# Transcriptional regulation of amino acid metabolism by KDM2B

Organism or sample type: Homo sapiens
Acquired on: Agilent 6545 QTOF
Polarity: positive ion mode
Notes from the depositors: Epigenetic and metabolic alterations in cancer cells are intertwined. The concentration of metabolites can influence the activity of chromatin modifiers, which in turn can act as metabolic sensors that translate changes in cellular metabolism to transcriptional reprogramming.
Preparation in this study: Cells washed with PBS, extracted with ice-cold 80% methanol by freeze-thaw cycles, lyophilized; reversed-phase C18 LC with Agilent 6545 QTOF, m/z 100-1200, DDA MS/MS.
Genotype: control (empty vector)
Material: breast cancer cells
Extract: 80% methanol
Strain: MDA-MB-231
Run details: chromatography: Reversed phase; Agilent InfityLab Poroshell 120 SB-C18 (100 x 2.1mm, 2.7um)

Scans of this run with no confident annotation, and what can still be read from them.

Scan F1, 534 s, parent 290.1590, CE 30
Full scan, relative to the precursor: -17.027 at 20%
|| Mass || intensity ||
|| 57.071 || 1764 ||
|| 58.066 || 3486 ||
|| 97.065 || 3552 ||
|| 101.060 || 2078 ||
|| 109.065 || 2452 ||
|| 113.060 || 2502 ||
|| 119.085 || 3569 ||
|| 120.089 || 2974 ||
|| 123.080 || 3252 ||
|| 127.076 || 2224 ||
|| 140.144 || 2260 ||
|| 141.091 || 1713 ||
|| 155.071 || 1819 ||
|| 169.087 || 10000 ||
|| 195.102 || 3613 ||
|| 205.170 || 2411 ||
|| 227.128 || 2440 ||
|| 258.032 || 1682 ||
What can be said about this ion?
Best ion formula, uncertain: C13H24NO6+.
Candidates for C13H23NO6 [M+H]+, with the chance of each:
diethyl 2-[(2S)-4-methyl-1-nitropentan-2-yl]propanedioate, CCOC(=O)C(C(=O)OCC)C(CC(C)C)C[N+](=O)[O-] (0.34)
diethyl 2-(3-methyl-4-nitropentyl)propanedioate, CCOC(=O)C(CCC(C)C(C)[N+](=O)[O-])C(=O)OCC (0.03)
other (0.63)
Peak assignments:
57.071 = C4H9+
97.065 = C6H9O+
101.060 = C5H9O2+
109.065 = C7H9O+
113.060 = C6H9O2+
119.085 = C9H11+
123.080 = C8H11O+
127.076 = C7H11O2+
140.144 = C9H18N+
141.091 = C8H13O2+
155.071 = C8H11O3+
169.087 = C9H13O3+
195.102 = C11H15O3+ loss of C2H9NO3
227.128 = C12H19O4+ loss of CH5NO2

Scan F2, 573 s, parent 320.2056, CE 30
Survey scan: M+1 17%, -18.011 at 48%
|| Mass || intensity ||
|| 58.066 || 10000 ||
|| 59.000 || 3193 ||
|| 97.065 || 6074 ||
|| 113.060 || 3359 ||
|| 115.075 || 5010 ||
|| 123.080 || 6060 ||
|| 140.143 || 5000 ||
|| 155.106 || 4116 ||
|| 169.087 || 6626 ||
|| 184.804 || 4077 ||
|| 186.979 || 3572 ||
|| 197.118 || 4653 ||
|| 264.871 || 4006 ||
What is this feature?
Best ion formula, uncertain: C15H30NO6+. Another ion of the same compound would help confirm this.
Peak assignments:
58.066 = C3H8N+
97.065 = C6H9O+
113.060 = C6H9O2+
115.075 = C6H11O2+
123.080 = C8H11O+
169.087 = C9H13O3+

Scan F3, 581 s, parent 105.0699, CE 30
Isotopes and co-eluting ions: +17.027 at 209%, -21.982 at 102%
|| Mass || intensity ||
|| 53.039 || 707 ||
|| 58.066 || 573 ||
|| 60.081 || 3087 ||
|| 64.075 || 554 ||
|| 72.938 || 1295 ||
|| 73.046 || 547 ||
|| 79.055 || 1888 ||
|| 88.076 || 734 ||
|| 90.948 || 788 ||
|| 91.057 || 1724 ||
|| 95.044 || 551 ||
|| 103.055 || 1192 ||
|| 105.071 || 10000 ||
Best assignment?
Best ion formula, uncertain: C8H9+.
